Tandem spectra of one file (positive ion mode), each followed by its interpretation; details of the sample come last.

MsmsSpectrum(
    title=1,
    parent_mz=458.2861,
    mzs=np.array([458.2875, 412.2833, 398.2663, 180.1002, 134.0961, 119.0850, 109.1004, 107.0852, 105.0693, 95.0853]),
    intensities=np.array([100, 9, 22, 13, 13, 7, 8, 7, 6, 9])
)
Tentative composition C25H41NNaO5+. Estimated probability 0.51. Elutes at 779 s.
Annotated peaks: 95.0853 C7H11+ | 105.0693 C8H9+ | 107.0852 C8H11+ | 109.1004 C8H13+ | 119.0850 C9H11+ | 134.0961 C9H12N+ | 398.2663 C23H37NNaO3+ loss of C2H4O2 | 458.2875 precursor

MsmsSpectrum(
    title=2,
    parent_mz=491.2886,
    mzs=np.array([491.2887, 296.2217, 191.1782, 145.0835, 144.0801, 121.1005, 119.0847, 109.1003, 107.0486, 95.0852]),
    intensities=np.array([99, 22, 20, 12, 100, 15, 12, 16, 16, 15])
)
Tentative composition C30H39N2O4+. Estimated probability 0.81. Elutes at 782 s.
Annotated peaks: 95.0852 C7H11+ | 107.0486 C7H7O+ | 109.1003 C8H13+ | 119.0847 C9H11+ | 121.1005 C9H13+ | 144.0801 C10H10N+ | 191.1782 C14H23+ | 296.2217 C17H30NO3+ | 491.2887 precursor

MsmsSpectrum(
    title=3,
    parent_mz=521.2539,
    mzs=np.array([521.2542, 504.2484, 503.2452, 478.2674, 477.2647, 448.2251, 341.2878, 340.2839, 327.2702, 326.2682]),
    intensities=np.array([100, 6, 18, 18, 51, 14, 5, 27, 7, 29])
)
Neutral losses: CO2 to 477.2647. No formula scored well. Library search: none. Elutes at 811 s.

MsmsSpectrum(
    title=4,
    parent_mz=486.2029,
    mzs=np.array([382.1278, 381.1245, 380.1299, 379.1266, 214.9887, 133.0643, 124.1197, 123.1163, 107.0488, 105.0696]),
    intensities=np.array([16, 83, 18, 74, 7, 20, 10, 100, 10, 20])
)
Small ions: 123.1163 C9H15+, 107.0488 C7H7O+, 105.0696 C8H9+. No formula scored well. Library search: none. Elutes at 794 s.

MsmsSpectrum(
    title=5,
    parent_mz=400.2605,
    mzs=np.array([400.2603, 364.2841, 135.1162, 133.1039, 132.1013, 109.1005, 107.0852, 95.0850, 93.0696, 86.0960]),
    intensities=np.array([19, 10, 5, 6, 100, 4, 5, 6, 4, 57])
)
Tentative composition C26H35NNaO+. This ion alone may not settle the call. Much of the strong signal is not assigned to this ion. Elutes at 810 s.

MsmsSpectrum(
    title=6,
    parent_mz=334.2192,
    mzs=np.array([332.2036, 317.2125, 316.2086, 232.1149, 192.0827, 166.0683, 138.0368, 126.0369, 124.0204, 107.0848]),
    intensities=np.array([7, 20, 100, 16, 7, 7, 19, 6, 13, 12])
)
Tentative composition C20H32NOS+. Estimated probability 0.68. Elutes at 782 s.
Annotated peaks: 107.0848 C8H11+ | 124.0204 C6H6NS+ | 126.0369 C6H8NS+ | 138.0368 C7H8NS+ | 166.0683 C9H12NS+ | 192.0827 C11H14NS+ | 232.1149 C14H18NS+ | 316.2086 C20H30NS+ loss of H2O

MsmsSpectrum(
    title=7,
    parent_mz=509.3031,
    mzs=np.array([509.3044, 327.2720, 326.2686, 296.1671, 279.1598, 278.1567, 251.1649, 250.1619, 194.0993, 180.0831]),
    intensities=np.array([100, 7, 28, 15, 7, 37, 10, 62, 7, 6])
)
Candidate ion formulas, none certain: C27H45N2O5S+ (100% of fragment height). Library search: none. Elutes at 796 s.

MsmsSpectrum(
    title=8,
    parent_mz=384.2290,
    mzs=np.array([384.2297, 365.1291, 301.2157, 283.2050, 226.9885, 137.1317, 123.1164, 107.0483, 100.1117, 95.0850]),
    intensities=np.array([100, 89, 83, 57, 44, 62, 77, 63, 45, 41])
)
Small ions: 137.1317 C10H17+, 123.1164 C9H15+, 100.1117 C6H14N+, 95.0850 C7H11+. No formula scored well. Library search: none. Elutes at 769 s.

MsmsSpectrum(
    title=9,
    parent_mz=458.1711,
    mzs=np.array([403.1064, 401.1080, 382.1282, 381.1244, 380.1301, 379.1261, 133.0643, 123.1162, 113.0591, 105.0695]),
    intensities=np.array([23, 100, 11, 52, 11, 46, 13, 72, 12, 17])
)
Small ions: 123.1162 C9H15+, 105.0695 C8H9+. No formula scored well. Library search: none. Elutes at 801 s.

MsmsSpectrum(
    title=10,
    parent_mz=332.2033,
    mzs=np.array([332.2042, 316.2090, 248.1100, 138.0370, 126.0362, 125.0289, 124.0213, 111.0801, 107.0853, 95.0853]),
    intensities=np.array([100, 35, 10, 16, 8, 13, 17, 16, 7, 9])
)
Tentative composition C20H30NOS+. Estimated probability 0.58. Elutes at 807 s.
Annotated peaks: 95.0853 C7H11+ | 107.0853 C8H11+ | 111.0801 C7H11O+ | 124.0213 C6H6NS+ | 125.0289 C6H7NS+• | 126.0362 C6H8NS+ | 138.0370 C7H8NS+ | 248.1100 C14H18NOS+ loss of C6H12 | 332.2042 precursor

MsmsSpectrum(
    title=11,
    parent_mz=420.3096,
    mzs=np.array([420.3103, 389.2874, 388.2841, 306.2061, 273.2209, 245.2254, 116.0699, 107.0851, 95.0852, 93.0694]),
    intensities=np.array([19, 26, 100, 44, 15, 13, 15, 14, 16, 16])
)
Ion C25H42NO4+, likely [M+H]+ of C25H41NO4; structure open. Estimated probability 0.76. Elutes at 783 s.
Annotated peaks: 93.0694 C7H9+ | 95.0852 C7H11+ | 107.0851 C8H11+ | 116.0699 C5H10NO2+ | 245.2254 C18H29+ | 273.2209 C19H29O+ | 306.2061 C18H28NO3+ | 388.2841 C24H38NO3+ loss of CH4O | 420.3103 precursor

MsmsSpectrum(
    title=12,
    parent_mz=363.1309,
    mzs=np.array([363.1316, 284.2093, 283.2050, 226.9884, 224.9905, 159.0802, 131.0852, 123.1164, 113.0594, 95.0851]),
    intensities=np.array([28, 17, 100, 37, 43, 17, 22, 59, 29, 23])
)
Small ions: 131.0852 C10H11+, 123.1164 C9H15+, 113.0594 C6H9O2+, 95.0851 C7H11+. Candidate ion formulas, none certain: C20H28BrO+ (80% of fragment height). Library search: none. Elutes at 819 s.

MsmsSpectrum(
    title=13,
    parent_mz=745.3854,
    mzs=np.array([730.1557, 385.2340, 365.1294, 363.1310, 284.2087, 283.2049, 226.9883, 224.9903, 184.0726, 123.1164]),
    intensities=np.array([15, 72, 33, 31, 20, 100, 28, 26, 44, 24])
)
Small ions: 123.1164 C9H15+. No formula scored well. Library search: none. Elutes at 772 s.

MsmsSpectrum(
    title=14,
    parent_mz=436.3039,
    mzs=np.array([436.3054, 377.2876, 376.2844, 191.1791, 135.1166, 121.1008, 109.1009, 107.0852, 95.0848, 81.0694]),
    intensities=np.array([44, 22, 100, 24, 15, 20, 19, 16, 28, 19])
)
Tentative composition C25H42NO5+. Estimated probability 0.53. Elutes at 777 s.
Annotated peaks: 81.0694 C6H9+ | 95.0848 C7H11+ | 107.0852 C8H11+ | 109.1009 C8H13+ | 121.1008 C9H13+ | 135.1166 C10H15+ | 191.1791 C14H23+ | 376.2844 C23H38NO3+ loss of C2H4O2 | 436.3054 precursor

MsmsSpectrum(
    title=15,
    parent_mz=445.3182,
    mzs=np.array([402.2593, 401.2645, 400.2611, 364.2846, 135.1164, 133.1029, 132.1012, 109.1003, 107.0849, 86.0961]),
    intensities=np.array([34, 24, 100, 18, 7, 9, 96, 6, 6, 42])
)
Neutral losses: C2H7N to 400.2611. Small ions: 135.1164 C10H15+, 109.1003 C8H13+, 107.0849 C8H11+, 86.0961 C5H12N+. No formula scored well. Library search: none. Elutes at 809 s.

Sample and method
Sample origin: Dendrilla (sponge)
Preparation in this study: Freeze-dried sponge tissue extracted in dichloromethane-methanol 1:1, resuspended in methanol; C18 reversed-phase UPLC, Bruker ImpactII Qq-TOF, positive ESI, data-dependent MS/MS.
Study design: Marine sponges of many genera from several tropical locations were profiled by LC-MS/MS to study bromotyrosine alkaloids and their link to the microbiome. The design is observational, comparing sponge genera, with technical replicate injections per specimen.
Run details: extract: dichloromethane-methanol (1:1); material: frozen sponge tissue; setting: Solomon Islands; method: C18 reversed phase, positive ESI, Bruker ImpactII Qq-TOF
Title: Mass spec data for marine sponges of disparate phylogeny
Keywords: Marine sponge, Natural products
